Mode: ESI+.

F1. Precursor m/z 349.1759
70.065:14 C4H8N+|84.081:14 C5H10N+|100.076:5 C5H10NO+|101.059:18 C5H9O2+|174.112:6 C8H16NO3+ (loss of C10H9NO2)|249.123:27 C13H17N2O3+ (loss of C5H8O2)|
312.217:6|330.228:29|331.230:14|349.176:100 C18H25N2O5+ precursor
What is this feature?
Best ion formula, uncertain: C18H25N2O5+. The call may need more than this one scan. Retention 2.7 min.

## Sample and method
Source: Mus musculus
MS platform: Q Exactive
Method: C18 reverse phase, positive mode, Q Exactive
Strain: C57BL/6N
Sleep: sleep deprivation
Time: surgery
Extract: methanol-water (1:1)
Material: stool
Latitude and longitude as deposited: 42.06 N, 87.67 W
Treatment: MV
Study: ONR Primary - Stool
MassIVE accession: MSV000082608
